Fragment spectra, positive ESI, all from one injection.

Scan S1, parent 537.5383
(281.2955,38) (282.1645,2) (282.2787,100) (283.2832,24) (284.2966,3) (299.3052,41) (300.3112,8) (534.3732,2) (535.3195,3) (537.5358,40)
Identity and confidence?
Tentatively N-[2-(hexadecanoylamino)ethyl]hexadecanamide, CCCCCCCCCCCCCCCC(=O)NCCNC(=O)CCCCCCCCCCCCCCC or a related isomer (C34H68N2O2, [M+H]+). Elutes at 9.9 min.
Fragment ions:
- m/z 537.5358 precursor
- m/z 299.3052 C18H39N2O+
- m/z 282.2787 C18H36NO+
Possible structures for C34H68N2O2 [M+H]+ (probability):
- N-[2-(hexadecanoylamino)ethyl]hexadecanamide, CCCCCCCCCCCCCCCC(=O)NCCNC(=O)CCCCCCCCCCCCCCC (0.62)
- something else (0.38)

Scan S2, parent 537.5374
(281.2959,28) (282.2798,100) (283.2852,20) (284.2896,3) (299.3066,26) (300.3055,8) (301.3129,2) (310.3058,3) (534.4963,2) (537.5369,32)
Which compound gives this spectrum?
Ion formula probably C34H69N2O2+. A better scan would help confirm this. Elutes at 10.0 min.

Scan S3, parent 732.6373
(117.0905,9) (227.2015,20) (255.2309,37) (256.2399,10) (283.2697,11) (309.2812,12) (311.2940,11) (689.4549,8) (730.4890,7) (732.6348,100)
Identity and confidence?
By mass alone: 117.0905 C6H13O2+. Elutes at 10.0 min.

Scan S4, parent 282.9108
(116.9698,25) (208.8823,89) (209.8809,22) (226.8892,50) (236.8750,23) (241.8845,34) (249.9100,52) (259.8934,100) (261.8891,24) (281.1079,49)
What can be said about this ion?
Likely inorganic or metal-containing ion. Elutes at 10.1 min.

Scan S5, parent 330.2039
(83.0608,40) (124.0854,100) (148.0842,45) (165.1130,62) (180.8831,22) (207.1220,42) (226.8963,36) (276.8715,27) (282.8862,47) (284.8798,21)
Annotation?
By mass alone: 165.1130 C8H13N4+, 83.0608 C4H7N2+. Elutes at 10.1 min.

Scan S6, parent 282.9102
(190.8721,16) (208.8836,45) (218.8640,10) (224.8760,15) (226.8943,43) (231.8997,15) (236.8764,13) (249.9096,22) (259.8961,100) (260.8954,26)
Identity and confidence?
Likely inorganic or metal-containing ion. Elutes at 10.1 min.

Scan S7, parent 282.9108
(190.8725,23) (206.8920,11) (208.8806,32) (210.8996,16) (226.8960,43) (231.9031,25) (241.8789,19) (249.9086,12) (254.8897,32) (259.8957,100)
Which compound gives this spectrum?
Likely inorganic or metal-containing ion. Elutes at 10.1 min.

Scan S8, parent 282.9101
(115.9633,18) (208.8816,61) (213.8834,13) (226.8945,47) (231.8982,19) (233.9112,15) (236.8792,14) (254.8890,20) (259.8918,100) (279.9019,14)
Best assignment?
Likely inorganic or metal-containing ion. Elutes at 10.2 min.

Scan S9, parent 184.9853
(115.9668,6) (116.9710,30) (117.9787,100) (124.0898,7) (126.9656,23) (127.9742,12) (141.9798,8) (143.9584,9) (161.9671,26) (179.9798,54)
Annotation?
Likely inorganic or metal-containing ion. Elutes at 10.2 min.

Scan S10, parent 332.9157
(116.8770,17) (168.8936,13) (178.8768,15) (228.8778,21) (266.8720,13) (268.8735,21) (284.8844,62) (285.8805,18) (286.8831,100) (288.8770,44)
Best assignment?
Likely inorganic or metal-containing ion. Elutes at 10.2 min.

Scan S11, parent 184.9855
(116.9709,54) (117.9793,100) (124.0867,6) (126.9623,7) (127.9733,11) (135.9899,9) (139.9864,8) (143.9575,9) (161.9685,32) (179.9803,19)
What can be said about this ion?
Likely inorganic or metal-containing ion. Elutes at 10.2 min.

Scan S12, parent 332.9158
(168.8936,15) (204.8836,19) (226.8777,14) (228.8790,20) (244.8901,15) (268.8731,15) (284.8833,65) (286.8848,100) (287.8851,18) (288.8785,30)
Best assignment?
Likely inorganic or metal-containing ion. Elutes at 10.2 min.

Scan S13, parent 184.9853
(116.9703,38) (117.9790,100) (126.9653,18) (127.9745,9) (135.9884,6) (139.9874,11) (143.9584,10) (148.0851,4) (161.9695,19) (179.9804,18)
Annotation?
Likely inorganic or metal-containing ion. Elutes at 10.2 min.

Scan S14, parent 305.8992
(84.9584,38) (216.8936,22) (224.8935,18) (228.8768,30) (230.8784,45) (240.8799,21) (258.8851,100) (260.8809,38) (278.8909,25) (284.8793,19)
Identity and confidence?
Likely inorganic or metal-containing ion. Elutes at 10.2 min.

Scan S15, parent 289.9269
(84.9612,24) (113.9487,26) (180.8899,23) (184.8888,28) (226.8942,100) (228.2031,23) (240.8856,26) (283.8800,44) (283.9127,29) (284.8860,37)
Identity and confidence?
Likely inorganic or metal-containing ion. Elutes at 10.2 min.

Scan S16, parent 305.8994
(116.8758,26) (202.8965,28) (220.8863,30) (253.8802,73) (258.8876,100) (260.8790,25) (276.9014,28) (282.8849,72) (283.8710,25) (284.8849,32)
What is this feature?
Likely inorganic or metal-containing ion. Elutes at 10.2 min.

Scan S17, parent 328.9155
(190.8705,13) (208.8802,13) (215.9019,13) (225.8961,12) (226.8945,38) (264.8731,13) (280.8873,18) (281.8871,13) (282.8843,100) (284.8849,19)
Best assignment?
Likely inorganic or metal-containing ion. Elutes at 10.3 min.

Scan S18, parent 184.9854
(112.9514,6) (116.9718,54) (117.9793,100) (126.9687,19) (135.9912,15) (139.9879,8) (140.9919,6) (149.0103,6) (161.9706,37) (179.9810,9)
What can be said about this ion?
Likely inorganic or metal-containing ion. Elutes at 10.3 min.

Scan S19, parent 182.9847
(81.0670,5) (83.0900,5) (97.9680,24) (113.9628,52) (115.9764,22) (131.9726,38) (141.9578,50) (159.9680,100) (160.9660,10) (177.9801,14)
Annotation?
Likely inorganic or metal-containing ion. Elutes at 10.3 min.

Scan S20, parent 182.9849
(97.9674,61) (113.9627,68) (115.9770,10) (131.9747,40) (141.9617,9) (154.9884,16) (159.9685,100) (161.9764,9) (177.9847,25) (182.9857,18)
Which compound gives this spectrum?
Likely inorganic or metal-containing ion. Elutes at 10.3 min.

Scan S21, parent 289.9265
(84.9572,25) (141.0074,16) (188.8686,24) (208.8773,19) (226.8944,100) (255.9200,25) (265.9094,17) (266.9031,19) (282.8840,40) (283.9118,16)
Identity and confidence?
Likely inorganic or metal-containing ion. Elutes at 10.3 min.

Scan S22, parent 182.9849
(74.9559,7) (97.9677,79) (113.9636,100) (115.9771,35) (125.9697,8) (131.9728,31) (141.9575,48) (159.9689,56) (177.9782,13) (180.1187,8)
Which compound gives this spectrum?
Likely inorganic or metal-containing ion. Elutes at 10.3 min.

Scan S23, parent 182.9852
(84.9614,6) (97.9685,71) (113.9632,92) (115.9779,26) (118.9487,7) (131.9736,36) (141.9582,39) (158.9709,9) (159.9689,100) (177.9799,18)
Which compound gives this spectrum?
Likely inorganic or metal-containing ion. Elutes at 10.3 min.

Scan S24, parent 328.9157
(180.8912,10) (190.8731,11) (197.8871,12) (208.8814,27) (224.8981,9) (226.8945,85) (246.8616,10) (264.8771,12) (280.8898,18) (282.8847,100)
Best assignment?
Likely inorganic or metal-containing ion. Elutes at 10.3 min.

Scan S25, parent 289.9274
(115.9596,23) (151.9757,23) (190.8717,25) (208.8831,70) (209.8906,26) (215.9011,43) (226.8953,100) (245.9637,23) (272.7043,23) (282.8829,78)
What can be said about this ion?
Likely inorganic or metal-containing ion. Elutes at 10.3 min.

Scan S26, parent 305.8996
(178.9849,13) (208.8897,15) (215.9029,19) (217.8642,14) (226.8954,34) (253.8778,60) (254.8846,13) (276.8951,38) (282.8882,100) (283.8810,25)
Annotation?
Likely inorganic or metal-containing ion. Elutes at 10.3 min.

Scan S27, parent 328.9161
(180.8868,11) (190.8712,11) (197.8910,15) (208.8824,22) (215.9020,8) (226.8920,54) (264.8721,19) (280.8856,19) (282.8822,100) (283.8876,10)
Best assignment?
Likely inorganic or metal-containing ion. Elutes at 10.3 min.

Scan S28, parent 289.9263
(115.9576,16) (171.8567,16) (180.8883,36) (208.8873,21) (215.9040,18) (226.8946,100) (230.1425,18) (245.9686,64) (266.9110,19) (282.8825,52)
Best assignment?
Likely inorganic or metal-containing ion. Elutes at 10.3 min.

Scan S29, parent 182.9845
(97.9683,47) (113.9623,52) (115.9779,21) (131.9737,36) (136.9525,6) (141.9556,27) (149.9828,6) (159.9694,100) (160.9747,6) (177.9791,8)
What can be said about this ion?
Likely inorganic or metal-containing ion. Elutes at 10.3 min.

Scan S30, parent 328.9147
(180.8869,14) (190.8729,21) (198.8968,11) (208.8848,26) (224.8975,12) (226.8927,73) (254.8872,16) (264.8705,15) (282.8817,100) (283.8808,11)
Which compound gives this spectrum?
Likely inorganic or metal-containing ion. Elutes at 10.3 min.

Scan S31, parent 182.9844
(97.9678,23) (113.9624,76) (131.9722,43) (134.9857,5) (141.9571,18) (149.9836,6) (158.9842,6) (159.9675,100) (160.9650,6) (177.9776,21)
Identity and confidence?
Likely inorganic or metal-containing ion. Elutes at 10.4 min.

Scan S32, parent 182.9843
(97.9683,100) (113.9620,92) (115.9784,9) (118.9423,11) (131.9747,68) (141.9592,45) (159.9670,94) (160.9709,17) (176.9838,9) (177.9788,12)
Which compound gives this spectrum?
Likely inorganic or metal-containing ion. Elutes at 10.4 min.

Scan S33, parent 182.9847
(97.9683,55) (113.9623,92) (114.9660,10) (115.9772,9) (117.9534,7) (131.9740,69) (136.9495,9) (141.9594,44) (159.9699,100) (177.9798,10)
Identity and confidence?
Likely inorganic or metal-containing ion. Elutes at 10.4 min.

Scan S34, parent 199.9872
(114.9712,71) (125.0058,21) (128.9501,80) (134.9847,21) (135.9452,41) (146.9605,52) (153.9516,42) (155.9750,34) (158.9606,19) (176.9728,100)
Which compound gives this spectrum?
Likely inorganic or metal-containing ion. Elutes at 10.4 min.

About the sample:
Sample origin: Homo sapiens
Instrument: maXis
Extract: 90% ethanol
Material: feces (swab extract)
Method: RP C18 LC-MS/MS positive, maXis qTOF
Title: AMG 500 antibiotics 09222016
Keywords: Fecal, American Gut, antibiotic
